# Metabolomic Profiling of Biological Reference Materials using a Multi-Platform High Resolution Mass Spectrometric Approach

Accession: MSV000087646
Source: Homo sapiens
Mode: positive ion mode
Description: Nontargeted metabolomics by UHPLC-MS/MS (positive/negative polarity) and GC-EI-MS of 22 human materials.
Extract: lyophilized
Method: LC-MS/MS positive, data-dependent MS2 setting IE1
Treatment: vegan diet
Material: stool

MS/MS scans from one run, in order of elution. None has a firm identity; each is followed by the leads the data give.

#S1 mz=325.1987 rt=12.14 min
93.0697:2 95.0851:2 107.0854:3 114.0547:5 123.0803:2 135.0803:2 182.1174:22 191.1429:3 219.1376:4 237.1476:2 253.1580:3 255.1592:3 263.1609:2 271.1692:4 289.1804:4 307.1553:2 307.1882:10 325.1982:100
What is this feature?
Precursor loses H2O to 307.1882. By mass alone: 123.0803 C8H11O+, 114.0547 C5H8NO2+, 107.0854 C8H11+, 95.0851 C7H11+, 93.0697 C7H9+.

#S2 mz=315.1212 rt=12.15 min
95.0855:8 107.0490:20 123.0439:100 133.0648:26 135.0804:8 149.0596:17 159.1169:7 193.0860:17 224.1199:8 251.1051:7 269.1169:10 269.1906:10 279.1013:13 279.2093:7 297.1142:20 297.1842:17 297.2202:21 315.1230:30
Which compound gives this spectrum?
Precursor loses 2 H2O to 279.1013. By mass alone: 159.1169 C12H15+, 135.0804 C9H11O+, 123.0439 C7H7O2+, 107.0490 C7H7O+, 95.0855 C7H11+. Tentative formulas, best first: C13H20ClN4O3+, score 0.18.

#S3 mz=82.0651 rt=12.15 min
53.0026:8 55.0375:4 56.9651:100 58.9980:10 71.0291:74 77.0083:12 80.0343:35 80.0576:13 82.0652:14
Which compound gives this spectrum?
Ion formula C5H8N+; adduct and structure open. Another ion of the same compound would help confirm this. Some main peaks are unassigned, so the spectrum may be mixed.

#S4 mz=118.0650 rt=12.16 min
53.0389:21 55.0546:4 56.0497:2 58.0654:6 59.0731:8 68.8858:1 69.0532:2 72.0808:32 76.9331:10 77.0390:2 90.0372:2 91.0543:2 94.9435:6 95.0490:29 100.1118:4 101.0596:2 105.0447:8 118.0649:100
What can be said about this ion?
Ion formula C8H8N+; adduct and structure open.

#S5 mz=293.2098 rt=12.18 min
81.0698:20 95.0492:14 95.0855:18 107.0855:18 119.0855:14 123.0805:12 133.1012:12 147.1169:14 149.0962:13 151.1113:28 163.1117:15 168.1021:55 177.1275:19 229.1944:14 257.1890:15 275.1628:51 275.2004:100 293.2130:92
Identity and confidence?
Precursor loses H2O to 275.2004, 2 H2O to 257.1890, CH2O2 + H2O to 229.1944. By mass alone: 163.1117 C11H15O+, 151.1113 C10H15O+, 149.0962 C10H13O+, 147.1169 C11H15+, 133.1012 C10H13+, 123.0805 C8H11O+, 119.0855 C9H11+, 107.0855 C8H11+, 95.0855 C7H11+, 95.0492 C6H7O+, 81.0698 C6H9+.

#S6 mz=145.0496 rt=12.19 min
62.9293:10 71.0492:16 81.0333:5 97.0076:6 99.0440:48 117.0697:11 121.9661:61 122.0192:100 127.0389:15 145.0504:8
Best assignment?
Ion formula C6H9O4+; adduct and structure open. Some main peaks are unassigned, so the spectrum may be mixed.

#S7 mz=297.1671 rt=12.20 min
81.0696:3[C6H9+] 94.0925:2 133.0647:14[C9H9O+ (C5H17NaO4 lost)] 149.0604:4[C9H9O2+ (C5H17NaO3 lost)] 155.0861:2[C12H11+ (C2H15NaO5 lost)] 171.1165:2[C13H15+ (CH11NaO5 lost)] 183.1150:2 187.1110:2[C13H15O+ (CH11NaO4 lost)] 187.1469:2 251.1758:2 255.1026:2 256.2623:4 279.1563:17[C14H24NaO4+ (H2O lost)] 279.2088:5 297.1663:100[C14H26NaO5+ (precursor)]
Best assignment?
Best ion formula, uncertain: C14H26NaO5+. Estimated probability 0.79.

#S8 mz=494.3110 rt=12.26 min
92.0798:13 136.0759:17[C8H10NO+] 151.1114:14[C10H15O+] 165.0543:16[C9H9O3+] 179.1432:13[C12H19O+] 182.0811:36[C9H12NO3+] 184.0738:16[C9H12O4+•] 258.1859:16[C17H24NO+] 277.2154:27[C18H29O2+] 287.1635:52[C18H23O3+] 304.1893:32 312.1951:100 313.1789:30 330.2060:76[C20H28NO3+ (C7H16O4 lost)] 376.2115:71[C21H30NO5+ (C6H14O2 lost)] 395.2583:17[C26H35O3+ (CH9NO4 lost)] 412.2837:22[C26H38NO3+ (CH6O4 lost)] 430.2943:13[C26H40NO4+ (CH2O2 + H2O lost)]
Annotation?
Best ion formula, uncertain: C27H44NO7+. Estimated probability 0.73.

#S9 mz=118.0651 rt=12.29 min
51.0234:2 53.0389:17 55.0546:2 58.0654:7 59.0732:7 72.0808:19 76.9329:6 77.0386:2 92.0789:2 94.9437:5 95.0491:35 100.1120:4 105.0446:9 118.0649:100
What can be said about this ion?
Ion formula C8H8N+; adduct and structure open.

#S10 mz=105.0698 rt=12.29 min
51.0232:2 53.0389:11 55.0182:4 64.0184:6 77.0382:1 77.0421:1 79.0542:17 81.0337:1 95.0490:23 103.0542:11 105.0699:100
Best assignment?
Ion formula C8H9+; adduct and structure open.

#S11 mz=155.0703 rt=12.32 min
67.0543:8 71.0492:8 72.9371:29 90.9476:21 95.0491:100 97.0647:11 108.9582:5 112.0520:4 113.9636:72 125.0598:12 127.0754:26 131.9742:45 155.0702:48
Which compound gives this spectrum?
Ion formula C8H11O3+; adduct and structure open.

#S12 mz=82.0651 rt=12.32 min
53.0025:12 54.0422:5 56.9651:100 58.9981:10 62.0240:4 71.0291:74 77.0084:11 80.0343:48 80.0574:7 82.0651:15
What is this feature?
Ion formula C5H8N+; adduct and structure open. Another ion of the same compound would help confirm this. Some main peaks are unassigned, so the spectrum may be mixed.

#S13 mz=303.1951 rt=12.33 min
95.0855:4[C7H11+] 119.0855:2[C9H11+ (C10H16O3 lost)] 135.0806:3[C9H11O+ (C10H16O2 lost)] 147.1172:3[C11H15+ (C8H12O3 lost)] 149.0961:3[C10H13O+ (C9H14O2 lost)] 153.0911:3[C9H13O2+ (C10H14O lost)] 161.0962:2[C11H13O+ (C8H14O2 lost)] 178.0862:18 229.1951:8[C17H25+ (C2H2O3 lost)] 239.1790:12[C18H23+ (CH2O2 + H2O lost)] 247.1323:4[C15H19O3+ (C4H8 lost)] 257.1285:4 257.1896:41[C18H25O+ (CH2O2 lost)] 271.1440:5 273.1852:10[C18H25O2+ (CH2O lost)] 285.1187:2 285.1847:29[C19H25O2+ (H2O lost)] 303.1956:100[C19H27O3+ (precursor)]
Identity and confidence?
Ion C19H27O3+, likely [M+H]+ of C19H26O3; structure open. Estimated probability 0.81.

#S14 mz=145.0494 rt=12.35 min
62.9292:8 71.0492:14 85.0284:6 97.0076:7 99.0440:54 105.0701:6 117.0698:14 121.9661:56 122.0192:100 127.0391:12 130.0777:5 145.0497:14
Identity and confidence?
Ion formula C6H9O4+; adduct and structure open.

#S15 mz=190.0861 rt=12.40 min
55.0182:11[C3H3O+ (C8H9NO lost)] 130.0651:100[C9H8N+ (C2H4O2 lost)] 172.0756:47[C11H10NO+ (H2O lost)] 190.0862:54[C11H12NO2+ (precursor)]
Annotation?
[M+H]+ of C11H11NO2; a weak lead is Indole-3-propionic acid, O=C(O)CCc1c[nH]c2ccccc12 or something close to it. Estimated probability 0.52.
Ranked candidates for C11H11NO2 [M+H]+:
- Indole-3-propionic acid, O=C(O)CCc1c[nH]c2ccccc12: 0.48
- something else: 0.52

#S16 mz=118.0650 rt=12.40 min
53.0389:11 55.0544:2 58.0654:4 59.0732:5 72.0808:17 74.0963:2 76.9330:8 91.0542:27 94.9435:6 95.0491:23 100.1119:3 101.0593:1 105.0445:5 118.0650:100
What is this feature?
Ion formula C8H8N+; adduct and structure open.

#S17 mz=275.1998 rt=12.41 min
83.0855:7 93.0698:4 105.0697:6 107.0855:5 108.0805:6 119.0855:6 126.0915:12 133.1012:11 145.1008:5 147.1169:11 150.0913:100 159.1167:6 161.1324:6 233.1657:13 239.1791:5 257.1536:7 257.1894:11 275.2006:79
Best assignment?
Best ion formula, uncertain: C18H27O2+.

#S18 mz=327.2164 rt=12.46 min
89.0597:29 92.0797:11 93.0698:8[C7H9+] 121.1013:9[C9H13+] 123.0805:21[C8H11O+] 125.0957:9[C8H13O+] 133.0646:15[C9H9O+ (C9H22O4 lost)] 133.0860:27 137.0597:20[C8H9O2+ (C10H22O3 lost)] 147.1168:7[C11H15+ (C7H16O5 lost)] 163.0747:26[C10H11O2+ (C8H20O3 lost)] 189.1116:9[C9H17O4+ (C9H14O lost)] 219.1385:10 273.1847:24[C18H25O2+ (3 H2O lost)] 291.1949:100[C18H27O3+ (2 H2O lost)] 309.0872:12 310.1803:12 327.2131:23[C18H31O5+ (precursor)]
What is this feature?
Best ion formula, uncertain: C18H31O5+. Estimated probability 0.59.
Ranked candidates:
- CC12CCCC(O1)C(CC=CCC(O)CCCCCC(=O)O)O2 as [M+H]+: 0.12
- delta14-10-PhytoF, CCC(O)C=CC1OC(C(O)CCCCCCCC(=O)O)CC1O as [M+H-H2O]+: 0.08
- something else: 0.80

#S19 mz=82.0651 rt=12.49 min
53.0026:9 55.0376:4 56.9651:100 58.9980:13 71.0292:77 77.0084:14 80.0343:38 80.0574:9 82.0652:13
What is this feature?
Ion formula C5H8N+; adduct and structure open. Another ion of the same compound would help confirm this. Some main peaks are unassigned, so the spectrum may be mixed.

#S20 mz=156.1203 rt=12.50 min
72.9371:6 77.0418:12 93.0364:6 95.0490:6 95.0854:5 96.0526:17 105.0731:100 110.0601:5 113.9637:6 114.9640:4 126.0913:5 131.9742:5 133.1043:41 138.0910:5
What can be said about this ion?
No confident match or formula.

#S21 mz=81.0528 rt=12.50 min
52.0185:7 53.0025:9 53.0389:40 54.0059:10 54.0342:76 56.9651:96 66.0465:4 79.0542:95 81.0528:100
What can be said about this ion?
Unassigned.

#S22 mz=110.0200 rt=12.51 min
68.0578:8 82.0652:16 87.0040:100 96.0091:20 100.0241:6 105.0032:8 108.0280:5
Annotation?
Reads as magnesium adduct ion (MgC2H4N3O+). This scan alone may not settle the call. Estimated probability 0.90.

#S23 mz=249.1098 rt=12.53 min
55.0544:6[C4H7+ (C8H11NaO4 lost)] 81.0700:7[C6H9+ (C6H9NaO4 lost)] 95.0858:6[C7H11+ (C5H7NaO4 lost)] 97.1011:37[C7H13+ (C5H5NaO4 lost)] 105.0696:8[C8H9+ (C4H9NaO4 lost)] 107.0493:12[C7H7O+ (C5H11NaO3 lost)] 107.0855:10[C8H11+ (C4H7NaO4 lost)] 119.0852:10[C9H11+ (C3H7NaO4 lost)] 121.1011:6[C9H13+ (C3H5NaO4 lost)] 125.0961:8[C8H13O+ (C4H5NaO3 lost)] 133.1012:8[C10H13+ (C2H5NaO4 lost)] 147.1170:14[C11H15+ (CH3NaO4 lost)] 185.1327:10 203.1433:11 213.1634:6 231.1381:16 231.1738:8 249.1094:100[C12H18NaO4+ (precursor)]
Identity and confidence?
Best ion formula, uncertain: C12H18NaO4+. Another ion of the same compound would help confirm this. Estimated probability 0.77.

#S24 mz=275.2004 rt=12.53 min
81.0700:6[C6H9+ (C12H18O2 lost)] 95.0854:7[C7H11+ (C11H16O2 lost)] 105.0698:8[C8H9+ (C10H18O2 lost)] 107.0855:4[C8H11+ (C10H16O2 lost)] 119.0853:6[C9H11+ (C9H16O2 lost)] 126.0911:8 133.1011:10[C10H13+ (C8H14O2 lost)] 145.1011:5[C11H13+ (C7H14O2 lost)] 147.1167:9[C11H15+ (C7H12O2 lost)] 149.0595:8[C9H9O2+ (C9H18 lost)] 150.0913:42 159.1164:5[C12H15+ (C6H12O2 lost)] 229.1942:7[C17H25+ (CH2O2 lost)] 233.1641:5 239.1793:5[C18H23+ (2 H2O lost)] 247.1428:7 257.1898:15[C18H25O+ (H2O lost)] 275.2004:100[C18H27O2+ (precursor)]
What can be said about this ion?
Best ion formula, uncertain: C18H27O2+. Estimated probability 0.70.

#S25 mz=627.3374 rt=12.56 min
83.0855:5[C6H11+] 126.0913:41[C7H12NO+] 150.0913:9[C9H12NO+] 166.0862:31[C9H12NO2+] 168.1017:11[C9H14NO2+] 184.0967:85[C9H14NO3+] 273.1595:4[C16H21N2O2+] 275.1752:15[C16H23N2O2+] 291.1699:100[C16H23N2O3+] 293.1853:11[C16H25N2O3+] 309.1806:26[C16H25N2O4+]
What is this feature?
Best ion formula, uncertain: C33H47N4O8+. Estimated probability 0.81.
